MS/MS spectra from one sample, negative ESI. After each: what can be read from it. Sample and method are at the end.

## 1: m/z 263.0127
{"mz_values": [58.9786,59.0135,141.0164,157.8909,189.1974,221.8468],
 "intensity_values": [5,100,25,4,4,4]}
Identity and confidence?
Probably not a sample metabolite as such: salt cluster ion, C6H10O7Na3-. A better scan would help confirm this. The spectrum may be mixed. Eluted at 7.8 min. Collision energy 35.

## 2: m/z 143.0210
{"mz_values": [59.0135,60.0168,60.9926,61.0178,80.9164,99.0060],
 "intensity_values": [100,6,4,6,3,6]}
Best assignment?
Ion formula probably C3H3N4O3-. The spectrum may be mixed. Eluted at 7.8 min. Collision energy 35.

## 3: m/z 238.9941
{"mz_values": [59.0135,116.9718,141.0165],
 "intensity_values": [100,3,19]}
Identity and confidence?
Probably not a sample metabolite as such: salt cluster ion, C4H9O8PNa-. Eluted at 7.8 min. Collision energy 35.

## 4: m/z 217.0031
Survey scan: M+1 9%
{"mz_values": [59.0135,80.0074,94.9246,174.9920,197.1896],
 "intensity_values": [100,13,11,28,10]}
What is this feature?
Tentative formulas, best first: C4H11O6P2- (score 0.11, explains 60%). Precursor loses C2H2O to 174.9920. Eluted at 7.8 min. Collision energy 35.

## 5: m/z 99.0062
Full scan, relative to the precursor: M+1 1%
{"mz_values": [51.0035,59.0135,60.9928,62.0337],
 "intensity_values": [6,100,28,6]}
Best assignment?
Probably not a sample metabolite as such: salt cluster ion, C2H4O3Na-. A better scan would help confirm this. Eluted at 7.8 min. Collision energy 35.

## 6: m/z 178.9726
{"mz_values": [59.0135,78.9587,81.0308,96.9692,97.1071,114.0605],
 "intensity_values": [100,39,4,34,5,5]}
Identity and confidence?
Probably not a sample metabolite as such: salt cluster ion, C2H5O6PNa-. The spectrum may be mixed. Eluted at 7.8 min. Collision energy 35.

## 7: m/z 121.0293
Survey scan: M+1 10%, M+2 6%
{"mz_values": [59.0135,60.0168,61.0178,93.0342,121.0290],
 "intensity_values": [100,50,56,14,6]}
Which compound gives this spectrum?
C7H5O2-; most likely C7H6O2 as [M-H]-. No structure assigned. Eluted at 7.8 min. Collision energy 35.

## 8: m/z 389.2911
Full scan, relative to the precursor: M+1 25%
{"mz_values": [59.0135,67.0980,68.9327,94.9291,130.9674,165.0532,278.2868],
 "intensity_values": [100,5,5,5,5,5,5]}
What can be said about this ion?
Ion formula probably C21H41O6-. Eluted at 7.8 min. Collision energy 35.
Peaks: m/z 59.0135 C2H3O2-

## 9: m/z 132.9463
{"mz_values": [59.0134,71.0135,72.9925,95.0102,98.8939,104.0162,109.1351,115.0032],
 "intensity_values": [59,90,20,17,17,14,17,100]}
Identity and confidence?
Not annotated. The spectrum may be mixed. Eluted at 7.8 min. Collision energy 35.

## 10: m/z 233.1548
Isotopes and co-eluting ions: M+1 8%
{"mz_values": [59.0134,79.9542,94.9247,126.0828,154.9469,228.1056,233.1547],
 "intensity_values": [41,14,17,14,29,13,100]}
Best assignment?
Ion formula probably C15H21O2-. A better scan would help confirm this. Eluted at 7.8 min. Collision energy 35.

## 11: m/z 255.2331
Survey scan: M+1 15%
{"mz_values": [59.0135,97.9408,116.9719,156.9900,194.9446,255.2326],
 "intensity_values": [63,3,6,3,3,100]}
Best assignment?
C16H31O2-; most likely C16H32O2 as [M-H]-. No structure assigned. Eluted at 7.8 min. Collision energy 35.
Candidates for C16H32O2 [M-H]-, with the chance of each: Palmitic acid, CCCCCCCCCCCCCCCC(=O)O (0.35) | Tetradecyl acetate, CCCCCCCCCCCCCCOC(C)=O (0.11) | not listed (0.54)
Peaks: m/z 59.0135 C2H3O2- | m/z 255.2326 C16H31O2- precursor

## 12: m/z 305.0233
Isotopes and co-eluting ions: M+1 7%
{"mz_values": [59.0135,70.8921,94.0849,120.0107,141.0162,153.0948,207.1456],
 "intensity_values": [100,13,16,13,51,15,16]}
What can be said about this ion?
Probably not a sample metabolite as such: salt cluster ion, C8H12O8Na3-. Eluted at 7.8 min. Collision energy 35.

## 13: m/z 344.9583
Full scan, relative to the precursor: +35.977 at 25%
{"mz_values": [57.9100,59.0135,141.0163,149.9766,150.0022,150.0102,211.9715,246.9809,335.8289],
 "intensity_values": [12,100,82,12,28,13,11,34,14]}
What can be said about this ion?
Precursor loses H3PO4 to 246.9809. Eluted at 7.8 min. Collision energy 35.

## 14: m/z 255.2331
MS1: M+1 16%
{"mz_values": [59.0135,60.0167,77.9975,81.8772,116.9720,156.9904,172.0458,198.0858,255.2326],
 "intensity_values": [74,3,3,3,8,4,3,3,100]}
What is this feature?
Ion formula C16H31O2-; adduct and structure open. A better scan would help confirm this. Eluted at 7.9 min. Collision energy 35.
Candidates for C16H32O2 [M-H]-, with the chance of each: Tetradecyl acetate, CCCCCCCCCCCCCCOC(C)=O (0.11) | tetradecan-2-yl acetate, CCCCCCCCCCCCC(C)OC(C)=O (0.04) | tetradecan-6-yl acetate, CCCCCCCCC(CCCCC)OC(C)=O (0.03) | tetradecan-7-yl acetate, CCCCCCCC(CCCCCC)OC(C)=O (0.03) | not listed (0.79)
Peaks: m/z 59.0135 C2H3O2- | m/z 255.2326 C16H31O2- precursor

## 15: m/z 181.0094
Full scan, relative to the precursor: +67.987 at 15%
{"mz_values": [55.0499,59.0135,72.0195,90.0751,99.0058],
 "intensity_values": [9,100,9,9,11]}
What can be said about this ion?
Probably not a sample metabolite as such: salt cluster ion, C4H7O5Na2-. Eluted at 7.7 min. Collision energy 35.

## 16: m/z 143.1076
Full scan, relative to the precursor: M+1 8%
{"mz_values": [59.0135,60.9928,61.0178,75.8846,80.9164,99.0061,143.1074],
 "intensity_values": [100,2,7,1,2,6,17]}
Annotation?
C8H15O2-; most likely C8H16O2 as [M-H]-. No structure assigned. Eluted at 7.8 min. Collision energy 35.
Candidates for C8H16O2 [M-H]-, with the chance of each: octanoate, CCCCCCCC(=O)O (0.27) | Hexyl acetate, CCCCCCOC(C)=O (0.06) | not listed (0.67)
Peaks: m/z 59.0135 C2H3O2- | m/z 143.1074 C8H15O2- precursor

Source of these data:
Species: Vibrio cholerae
Acquired on: Thermo Fusion Orbitrap
Sample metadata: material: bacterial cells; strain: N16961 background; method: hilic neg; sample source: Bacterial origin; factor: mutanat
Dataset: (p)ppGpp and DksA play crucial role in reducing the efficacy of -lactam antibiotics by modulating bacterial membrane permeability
